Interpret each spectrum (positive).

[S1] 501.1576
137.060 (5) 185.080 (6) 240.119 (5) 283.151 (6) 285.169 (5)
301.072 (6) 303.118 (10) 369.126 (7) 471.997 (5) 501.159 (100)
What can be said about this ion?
Likely Kelampayoside A, COc1cc(OC2OC(COC3OCC(O)(CO)C3O)C(O)C(O)C2O)cc(OC)c1OC or a close isomer (C20H30O13, [M+Na]+). Another ion of the same compound would help confirm this. RT 2.2 min.

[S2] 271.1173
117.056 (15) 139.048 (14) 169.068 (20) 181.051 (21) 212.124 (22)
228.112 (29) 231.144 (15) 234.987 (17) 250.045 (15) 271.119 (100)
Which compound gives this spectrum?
Losses from the precursor: HNCO to 228.112. RT 2.0 min.

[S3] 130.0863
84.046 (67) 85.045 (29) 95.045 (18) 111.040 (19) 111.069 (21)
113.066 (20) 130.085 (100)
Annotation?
Losses from the precursor: C2H6O to 84.046. Ion C6H12NO2+, likely [M+H]+ of C6H11NO2; structure open. RT 0.9 min.

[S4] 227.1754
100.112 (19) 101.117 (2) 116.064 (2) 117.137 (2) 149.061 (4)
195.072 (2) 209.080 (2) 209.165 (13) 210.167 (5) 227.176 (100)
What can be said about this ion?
Losses from the precursor: H2O to 209.165. Ion formula probably C12H23N2O2+. RT 1.8 min.

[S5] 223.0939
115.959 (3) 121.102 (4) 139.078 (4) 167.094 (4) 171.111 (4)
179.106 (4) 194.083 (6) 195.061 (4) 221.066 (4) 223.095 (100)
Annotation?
Losses from the precursor: C2H4 to 195.061, CO2 to 179.106. Ion formula probably C10H16NaO4+. A better scan would help confirm this. RT 1.9 min.

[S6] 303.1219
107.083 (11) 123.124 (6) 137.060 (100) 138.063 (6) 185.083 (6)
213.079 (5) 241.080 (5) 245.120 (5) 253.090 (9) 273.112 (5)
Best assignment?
Ion formula probably C17H19O5+. RT 2.2 min.

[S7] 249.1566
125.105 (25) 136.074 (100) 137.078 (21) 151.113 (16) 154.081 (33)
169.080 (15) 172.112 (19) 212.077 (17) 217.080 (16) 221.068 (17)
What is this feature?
Ion formula C12H22N2NaO2+; adduct and structure open. A better scan would help confirm this. RT 1.4 min.

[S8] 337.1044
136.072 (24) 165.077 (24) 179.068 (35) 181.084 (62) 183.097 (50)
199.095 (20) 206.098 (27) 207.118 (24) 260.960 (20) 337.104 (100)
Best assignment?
Ion formula probably C18H18NaO5+. Another ion of the same compound would help confirm this. RT 1.5 min.

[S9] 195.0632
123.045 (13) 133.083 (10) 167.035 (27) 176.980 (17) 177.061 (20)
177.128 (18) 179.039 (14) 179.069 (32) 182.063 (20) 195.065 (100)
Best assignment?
Ion formula probably C8H12NaO4+. A better scan would help confirm this. RT 1.8 min.

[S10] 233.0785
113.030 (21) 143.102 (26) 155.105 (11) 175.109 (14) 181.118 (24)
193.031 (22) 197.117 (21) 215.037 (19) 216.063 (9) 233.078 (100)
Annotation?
Ion formula probably C11H14NaO4+. Another ion of the same compound would help confirm this. Some main peaks are unassigned, so the spectrum may be mixed. RT 2.1 min.

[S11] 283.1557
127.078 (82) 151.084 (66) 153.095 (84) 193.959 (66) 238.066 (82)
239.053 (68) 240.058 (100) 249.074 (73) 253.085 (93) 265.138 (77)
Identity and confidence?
Ion formula probably C15H23O5+. A better scan would help confirm this. Some main peaks are unassigned, so the spectrum may be mixed. RT 2.1 min.

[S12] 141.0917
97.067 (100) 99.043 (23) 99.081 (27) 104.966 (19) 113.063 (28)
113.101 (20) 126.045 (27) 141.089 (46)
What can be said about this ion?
Losses from the precursor: C2H2O to 99.081. Ion formula C8H13O2+; adduct and structure open. A better scan would help confirm this. Some main peaks are unassigned, so the spectrum may be mixed. RT 0.9 min.

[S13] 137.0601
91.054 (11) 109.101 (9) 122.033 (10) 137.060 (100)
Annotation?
Losses from the precursor: CH2O2 to 91.054. Ion C8H9O2+, likely [M+H]+ of C8H8O2; structure open. RT 2.2 min.

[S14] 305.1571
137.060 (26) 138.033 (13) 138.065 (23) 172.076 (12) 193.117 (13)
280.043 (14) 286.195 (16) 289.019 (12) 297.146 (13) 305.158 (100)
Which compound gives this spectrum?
Ion formula C12H26NaO7+; adduct and structure open. Another ion of the same compound would help confirm this. RT 2.1 min.

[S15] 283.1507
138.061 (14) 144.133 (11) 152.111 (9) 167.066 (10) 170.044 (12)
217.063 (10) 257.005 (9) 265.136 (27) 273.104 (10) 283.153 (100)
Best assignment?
Ion formula probably C15H23O5+. A better scan would help confirm this. RT 2.1 min.

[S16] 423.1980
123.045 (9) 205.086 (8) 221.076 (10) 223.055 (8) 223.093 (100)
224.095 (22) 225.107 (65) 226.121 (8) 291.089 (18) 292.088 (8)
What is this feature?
Ion formula probably C20H32NaO8+. RT 2.0 min.

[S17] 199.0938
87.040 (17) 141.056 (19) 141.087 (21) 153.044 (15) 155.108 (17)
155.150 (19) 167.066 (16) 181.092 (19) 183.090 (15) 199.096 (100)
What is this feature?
Ion formula probably C10H15O4+. A better scan would help confirm this. Some main peaks are unassigned, so the spectrum may be mixed. RT 1.1 min.

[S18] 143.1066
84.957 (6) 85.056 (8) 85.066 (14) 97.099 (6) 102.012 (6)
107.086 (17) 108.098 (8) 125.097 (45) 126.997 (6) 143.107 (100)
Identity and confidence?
Losses from the precursor: H2O to 125.097, 2 H2O to 107.086. Ion C8H15O2+, likely [M+H]+ of C8H14O2; structure open. A better scan would help confirm this. RT 1.4 min.
Chance of each structure for C8H14O2 [M+H]+: CCCC1CCCC(=O)O1 (0.07); gamma-Octanolactone, CCCCC1CCC(=O)O1 (0.03); 4-hydroxy-6-methylhept-3-en-2-one, CC(=O)C=C(O)CC(C)C (0.03); not listed (0.87)

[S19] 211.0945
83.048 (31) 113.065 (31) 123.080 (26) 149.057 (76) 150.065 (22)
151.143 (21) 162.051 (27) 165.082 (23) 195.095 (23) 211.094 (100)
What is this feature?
Ion formula C11H15O4+; adduct and structure open. A better scan would help confirm this. RT 1.0 min.

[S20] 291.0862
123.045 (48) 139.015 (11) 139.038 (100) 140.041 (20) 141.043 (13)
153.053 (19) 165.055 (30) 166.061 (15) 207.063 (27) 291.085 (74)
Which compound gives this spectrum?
[M+H]+ of C15H14O6; a weak lead is epicatechin, Oc1cc(O)c2c(c1)OC(c1ccc(O)c(O)c1)C(O)C2 or something close to it. Class: Flavonoids. RT 2.0 min.
Chance of each structure for C15H14O6 [M+H]+: epicatechin, Oc1cc(O)c2c(c1)OC(c1ccc(O)c(O)c1)C(O)C2 (0.32); 2-(2,3-dihydroxyphenyl)-3,4-dihydro-2H-chromene-3,5,7-triol, Oc1cc(O)c2c(c1)OC(c1cccc(O)c1O)C(O)C2 (0.10); 3`,4,4`,5,7-Pentahydroxyflavan, Oc1cc(O)c2c(c1)OC(c1ccc(O)c(O)c1)CC2O (0.07); Oc1cc(C2Oc3cccc(O)c3CC2O)cc(O)c1O (0.03); not listed (0.48)

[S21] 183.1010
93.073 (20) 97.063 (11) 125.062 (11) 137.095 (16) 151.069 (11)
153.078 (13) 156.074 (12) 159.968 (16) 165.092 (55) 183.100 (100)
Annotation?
Losses from the precursor: H2O to 165.092, CH2O2 to 137.095. Ion C10H15O3+, likely [M+H]+ of C10H14O3; structure open. RT 1.9 min.

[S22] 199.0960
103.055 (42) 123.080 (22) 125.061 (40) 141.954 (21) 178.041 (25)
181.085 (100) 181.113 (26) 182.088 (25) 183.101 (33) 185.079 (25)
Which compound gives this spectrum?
Losses from the precursor: H2O to 181.085. Main product ions: 181.085 C10H13O3+, 125.061 C7H9O2+, 103.055 C8H7+. Ion formula probably C10H15O4+. RT 2.0 min.
Chance of each structure for C10H14O4 [M+H]+: Annularin B, CCCc1oc(=O)cc(OC)c1CO (0.10); COC(=O)C1C(=O)CC2(C)CCC1O2 (0.03); not listed (0.87)

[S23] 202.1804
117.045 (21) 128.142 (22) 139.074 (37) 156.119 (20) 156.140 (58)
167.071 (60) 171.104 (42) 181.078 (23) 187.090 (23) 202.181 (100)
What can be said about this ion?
Losses from the precursor: C2H6O to 156.140. Ion formula probably C11H24NO2+. Some main peaks are unassigned, so the spectrum may be mixed. RT 2.1 min.

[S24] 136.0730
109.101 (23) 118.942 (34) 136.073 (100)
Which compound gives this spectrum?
Ion formula probably C6H11NNaO+. A better scan would help confirm this. RT 1.3 min.

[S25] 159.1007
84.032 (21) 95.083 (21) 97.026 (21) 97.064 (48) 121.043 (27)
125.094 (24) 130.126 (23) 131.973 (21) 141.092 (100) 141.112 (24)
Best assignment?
Losses from the precursor: H2O to 141.092. Assigned ions: 141.092 C8H13O2+, 97.064 C6H9O+. Ion formula probably C8H15O3+. Some main peaks are unassigned, so the spectrum may be mixed. RT 1.6 min.

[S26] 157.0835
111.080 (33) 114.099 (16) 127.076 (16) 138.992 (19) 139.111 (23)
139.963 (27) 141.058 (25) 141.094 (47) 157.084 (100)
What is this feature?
Ion formula probably C6H14NaO3+. A better scan would help confirm this. RT 0.9 min.

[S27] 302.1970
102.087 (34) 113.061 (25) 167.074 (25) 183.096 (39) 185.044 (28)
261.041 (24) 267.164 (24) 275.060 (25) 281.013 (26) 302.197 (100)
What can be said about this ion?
Ion formula probably C15H28NO5+. A better scan would help confirm this. Some main peaks are unassigned, so the spectrum may be mixed. RT 1.2 min.

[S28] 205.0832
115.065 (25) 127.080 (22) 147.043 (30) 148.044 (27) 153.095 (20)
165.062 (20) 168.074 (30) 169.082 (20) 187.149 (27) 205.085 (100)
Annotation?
Ion formula C10H14NaO3+; adduct and structure open. Another ion of the same compound would help confirm this. RT 1.8 min.

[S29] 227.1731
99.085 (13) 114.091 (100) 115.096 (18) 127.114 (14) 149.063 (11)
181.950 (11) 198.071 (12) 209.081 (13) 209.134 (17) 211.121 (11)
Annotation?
Ion formula C12H23N2O2+; adduct and structure open. A better scan would help confirm this. RT 1.4 min.

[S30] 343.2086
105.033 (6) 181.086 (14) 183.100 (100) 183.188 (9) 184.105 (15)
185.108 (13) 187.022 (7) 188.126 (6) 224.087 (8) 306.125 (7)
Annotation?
Ion formula C16H32NaO6+; adduct and structure open. A better scan would help confirm this. RT 1.5 min.

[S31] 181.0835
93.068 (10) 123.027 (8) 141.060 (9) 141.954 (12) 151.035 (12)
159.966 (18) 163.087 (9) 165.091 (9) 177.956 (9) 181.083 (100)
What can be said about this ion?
Ion formula C8H14NaO3+; adduct and structure open. Another ion of the same compound would help confirm this. RT 1.6 min.

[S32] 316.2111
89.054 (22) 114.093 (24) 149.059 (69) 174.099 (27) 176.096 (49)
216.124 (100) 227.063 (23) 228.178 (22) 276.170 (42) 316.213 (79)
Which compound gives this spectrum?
Ion formula probably C16H30NO5+. A better scan would help confirm this. Some main peaks are unassigned, so the spectrum may be mixed. RT 2.0 min.

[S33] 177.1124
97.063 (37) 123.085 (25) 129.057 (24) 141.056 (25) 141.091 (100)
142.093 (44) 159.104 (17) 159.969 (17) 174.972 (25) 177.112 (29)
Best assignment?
Losses from the precursor: 2 H2O to 141.091. Ion formula C8H17O4+; adduct and structure open. A better scan would help confirm this. RT 0.9 min.

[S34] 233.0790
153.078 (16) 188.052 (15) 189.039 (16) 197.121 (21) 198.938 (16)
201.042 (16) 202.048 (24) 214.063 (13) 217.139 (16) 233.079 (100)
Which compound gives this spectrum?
Ion formula probably C11H14NaO4+. A better scan would help confirm this. Some main peaks are unassigned, so the spectrum may be mixed. RT 1.2 min.

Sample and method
Instrument: maXis
Run type: blank
Method: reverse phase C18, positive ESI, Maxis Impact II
Study: Lululemon clothes study
